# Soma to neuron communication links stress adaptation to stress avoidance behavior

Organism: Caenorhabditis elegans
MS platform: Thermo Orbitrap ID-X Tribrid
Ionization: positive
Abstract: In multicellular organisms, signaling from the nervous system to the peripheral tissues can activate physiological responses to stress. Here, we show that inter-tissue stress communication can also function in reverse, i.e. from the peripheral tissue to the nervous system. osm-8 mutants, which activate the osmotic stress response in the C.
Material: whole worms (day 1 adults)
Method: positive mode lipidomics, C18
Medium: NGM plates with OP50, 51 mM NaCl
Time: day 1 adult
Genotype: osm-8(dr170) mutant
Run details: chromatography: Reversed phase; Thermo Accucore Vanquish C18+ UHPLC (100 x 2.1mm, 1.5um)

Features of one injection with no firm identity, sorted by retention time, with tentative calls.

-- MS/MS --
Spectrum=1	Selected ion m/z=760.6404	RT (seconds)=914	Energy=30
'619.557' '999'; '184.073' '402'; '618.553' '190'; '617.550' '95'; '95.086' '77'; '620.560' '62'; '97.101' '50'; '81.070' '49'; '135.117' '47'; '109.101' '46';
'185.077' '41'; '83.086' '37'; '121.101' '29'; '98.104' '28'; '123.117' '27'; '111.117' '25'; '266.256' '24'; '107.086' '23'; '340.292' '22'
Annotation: [M+H]+ of SM 38:1;O2, C43H87N2O6P. What was isolated is the M+1 isotope of that ion. Confidence 0.91. The spectrum may be mixed.

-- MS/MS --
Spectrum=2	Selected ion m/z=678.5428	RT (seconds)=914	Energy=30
'537.523' '999' "C35H69O3+ (C2H8NO4P lost)"; '85.101' '416' "C6H13+"; '538.531' '326'; '381.895' '279'; '546.369' '264'; '426.278' '239'; '657.514' '229'; '525.233' '229'
Annotation: Best ion formula, uncertain: C37H77NO7P+. Confidence 0.69.

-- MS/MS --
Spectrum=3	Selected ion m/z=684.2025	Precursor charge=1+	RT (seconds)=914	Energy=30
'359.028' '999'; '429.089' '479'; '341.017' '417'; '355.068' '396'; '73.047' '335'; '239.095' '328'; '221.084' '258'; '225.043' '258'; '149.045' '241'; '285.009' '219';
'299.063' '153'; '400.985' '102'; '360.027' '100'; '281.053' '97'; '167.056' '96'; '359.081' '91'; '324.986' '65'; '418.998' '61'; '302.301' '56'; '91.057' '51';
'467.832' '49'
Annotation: Reads as siloxane background ion. Confidence 0.95.

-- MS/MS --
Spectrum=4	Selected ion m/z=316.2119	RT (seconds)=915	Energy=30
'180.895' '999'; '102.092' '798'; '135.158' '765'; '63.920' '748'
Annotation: Best ion formula, uncertain: C16H30NO5+. A better scan would help confirm this. Some main peaks are unassigned, so the spectrum may be mixed. The spectrum may be mixed.

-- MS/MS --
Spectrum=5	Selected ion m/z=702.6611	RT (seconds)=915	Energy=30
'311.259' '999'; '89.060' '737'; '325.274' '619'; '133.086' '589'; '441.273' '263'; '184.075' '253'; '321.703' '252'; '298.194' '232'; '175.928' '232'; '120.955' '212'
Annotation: Fragments with one fitting formula: 133.086 C6H13O3+, 89.060 C4H9O2+. Commonly read as 133.086 (polyethylene glycol unit), 89.060 (polyethylene glycol unit), though other structures fit. The spectrum may be mixed.

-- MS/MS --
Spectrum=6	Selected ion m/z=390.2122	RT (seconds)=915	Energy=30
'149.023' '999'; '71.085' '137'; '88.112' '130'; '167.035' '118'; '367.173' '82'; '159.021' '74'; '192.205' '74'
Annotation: Fragments with one fitting formula: 88.112 C5H14N+, 71.085 C5H11+. The spectrum may be mixed.

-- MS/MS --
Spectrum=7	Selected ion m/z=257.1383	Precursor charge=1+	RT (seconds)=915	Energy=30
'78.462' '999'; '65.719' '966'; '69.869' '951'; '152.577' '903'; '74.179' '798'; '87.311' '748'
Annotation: Best ion formula, uncertain: C13H21O5+. Another ion of the same compound would help confirm this. Some main peaks are unassigned, so the spectrum may be mixed.

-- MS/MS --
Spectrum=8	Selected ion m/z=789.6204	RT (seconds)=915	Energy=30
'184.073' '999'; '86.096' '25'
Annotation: [M+H]+ of PC 36:1, C44H86NO8P. What was isolated is the M+1 isotope of that ion. Confidence 0.91. The spectrum may be mixed.
